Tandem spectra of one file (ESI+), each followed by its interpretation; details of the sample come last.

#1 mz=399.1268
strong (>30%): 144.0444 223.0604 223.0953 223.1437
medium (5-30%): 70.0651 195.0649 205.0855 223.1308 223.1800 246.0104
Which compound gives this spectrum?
C16H24NaO10+; most likely C16H24O10 as [M+Na]+. No structure assigned. A better scan would help confirm this. Energy setting: 40.
Peaks:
  195.0649 = C10H11O4+
  205.0855 = C12H13O3+
  223.0604 = C11H11O5+
  223.0953 = C10H16NaO4+
  223.1308 = C11H20NaO3+

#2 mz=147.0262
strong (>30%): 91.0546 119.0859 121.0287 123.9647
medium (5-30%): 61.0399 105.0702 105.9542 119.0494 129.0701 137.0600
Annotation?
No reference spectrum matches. No formula scored well. Energy setting: 15.

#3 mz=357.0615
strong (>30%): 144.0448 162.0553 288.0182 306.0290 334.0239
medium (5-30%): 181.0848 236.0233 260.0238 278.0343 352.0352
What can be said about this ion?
C11H21N2O5S3+; most likely C11H20N2O5S3 as [M+H]+. No structure assigned. Class: Carboxylic acids and derivatives. A better scan would help confirm this. Energy setting: 20.
Ranked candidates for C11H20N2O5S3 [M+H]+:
  CC(=O)NC(CSC(=S)NCCCCS(C)(=O)=O)C(=O)O (in silico) 0.13
  other 0.87
Peaks:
  144.0448 = C9H6NO+
  162.0553 = C9H8NO2+
  236.0233 = C8H14NOS3+
  260.0238 = C10H14NOS3+ (loss of CH7NO4)
  278.0343 = C10H16NO2S3+ (loss of CH5NO3)

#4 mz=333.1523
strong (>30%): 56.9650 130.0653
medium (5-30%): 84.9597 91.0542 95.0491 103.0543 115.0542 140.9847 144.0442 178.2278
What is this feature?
Ion formula C13H26NaO8+; adduct and structure open. This ion alone may not settle the call. Much of the strong signal is not assigned to this ion. Energy setting: 80.

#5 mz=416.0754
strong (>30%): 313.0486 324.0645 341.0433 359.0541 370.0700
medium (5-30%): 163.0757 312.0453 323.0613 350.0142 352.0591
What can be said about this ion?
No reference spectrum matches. No formula scored well. Neutral losses: CH2O2 to 370.0700, CH2O2 + H2O to 352.0591, C2H5NO2 to 341.0433. Energy setting: 40.

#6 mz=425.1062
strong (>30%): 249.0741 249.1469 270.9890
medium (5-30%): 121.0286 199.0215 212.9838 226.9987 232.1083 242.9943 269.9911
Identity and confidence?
Ion formula C17H22NaO11+; adduct and structure open. A better scan would help confirm this. Energy setting: 40.

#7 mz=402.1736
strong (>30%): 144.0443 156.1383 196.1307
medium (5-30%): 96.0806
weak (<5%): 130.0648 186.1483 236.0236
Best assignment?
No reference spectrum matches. No formula scored well. Fragments with one fitting formula: 156.1383 C9H18NO+, 144.0443 C9H6NO+, 96.0806 C6H10N+. Energy setting: 50.

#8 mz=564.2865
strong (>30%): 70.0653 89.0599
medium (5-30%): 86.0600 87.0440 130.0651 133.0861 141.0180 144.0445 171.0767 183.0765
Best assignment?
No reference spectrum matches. No formula scored well. Fragments with one fitting formula: 171.0767 C7H11N2O3+, 133.0861 C6H13O3+, 130.0651 C9H8N+, 89.0599 C4H9O2+, 87.0440 C4H7O2+, 86.0600 C4H8NO+, 70.0653 C4H8N+. Commonly read as 89.0599 (polyethylene glycol unit), 70.0653 (proline immonium), though other structures fit. Energy setting: 60.

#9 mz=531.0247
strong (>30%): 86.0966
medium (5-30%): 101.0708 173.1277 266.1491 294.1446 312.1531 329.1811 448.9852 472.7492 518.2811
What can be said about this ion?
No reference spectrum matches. No formula scored well. Fragments with one fitting formula: 101.0708 C4H9N2O+, 86.0966 C5H12N+. Commonly read as 86.0966 (leucine or isoleucine immonium), though other structures fit. Energy setting: 30.

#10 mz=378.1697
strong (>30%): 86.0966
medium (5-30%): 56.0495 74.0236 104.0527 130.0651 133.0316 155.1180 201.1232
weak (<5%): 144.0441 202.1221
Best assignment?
[M+H]+ of C15H27N3O6S; a weak lead is Asp-Leu-Met, CSCCC(NC(=O)C(CC(C)C)NC(=O)C(N)CC(=O)O)C(=O)O or something close to it. A better scan would help confirm this. Energy setting: 50.
Ranked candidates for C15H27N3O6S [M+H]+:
  Asp-Leu-Met, CSCCC(NC(=O)C(CC(C)C)NC(=O)C(N)CC(=O)O)C(=O)O 0.15
  Asp-Ile-Met, CCC(C)C(NC(=O)C(N)CC(=O)O)C(=O)NC(CCSC)C(=O)O 0.04
  other 0.81
Peaks:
  56.0495 = C3H6N+
  74.0236 = C2H4NO2+
  86.0966 = C5H12N+
  104.0527 = C4H10NS+
  130.0651 = C9H8N+
  133.0316 = C5H9O2S+
  144.0441 = C9H6NO+
  155.1180 = C8H15N2O+
  201.1232 = C9H17N2O3+
  202.1221 = C13H16NO+

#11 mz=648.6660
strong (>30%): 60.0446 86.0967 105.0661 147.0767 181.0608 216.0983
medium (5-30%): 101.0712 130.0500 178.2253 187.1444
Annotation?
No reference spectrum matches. No formula scored well. Fragments with one fitting formula: 147.0767 C5H11N2O3+, 130.0500 C5H8NO3+, 105.0661 C3H9N2O2+, 101.0712 C4H9N2O+, 86.0967 C5H12N+, 60.0446 C2H6NO+. Commonly read as 86.0967 (leucine or isoleucine immonium), though other structures fit. Energy setting: 25.

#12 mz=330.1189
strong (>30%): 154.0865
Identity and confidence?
Ion formula C14H20NO8+; adduct and structure open. A better scan would help confirm this. Energy setting: 15.
Peaks:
  154.0865 = C8H12NO2+

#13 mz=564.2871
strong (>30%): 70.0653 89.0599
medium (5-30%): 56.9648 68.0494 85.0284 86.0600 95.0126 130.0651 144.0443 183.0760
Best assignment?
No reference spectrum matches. No formula scored well. Fragments with one fitting formula: 144.0443 C9H6NO+, 130.0651 C9H8N+, 95.0126 C5H3O2+, 89.0599 C4H9O2+, 86.0600 C4H8NO+, 85.0284 C4H5O2+, 70.0653 C4H8N+, 68.0494 C4H6N+. Commonly read as 89.0599 (polyethylene glycol unit), 70.0653 (proline immonium), though other structures fit. Energy setting: 80.

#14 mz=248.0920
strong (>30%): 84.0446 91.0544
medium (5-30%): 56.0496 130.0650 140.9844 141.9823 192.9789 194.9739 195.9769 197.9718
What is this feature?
Ion formula probably C13H14NO4+. Energy setting: 50.
Peaks:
  56.0496 = C3H6N+
  84.0446 = C4H6NO+
  91.0544 = C7H7+
  130.0650 = C9H8N+

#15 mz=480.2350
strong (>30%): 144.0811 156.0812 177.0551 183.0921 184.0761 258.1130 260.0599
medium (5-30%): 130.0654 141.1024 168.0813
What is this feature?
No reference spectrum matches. No formula scored well. Fragments with one fitting formula: 168.0813 C12H10N+, 156.0812 C11H10N+, 144.0811 C10H10N+, 141.1024 C7H13N2O+, 130.0654 C9H8N+. Commonly read as 130.0654 (indole methylene), though other structures fit. Energy setting: 40.

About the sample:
Organism listed for the study: Homo sapiens
Dataset: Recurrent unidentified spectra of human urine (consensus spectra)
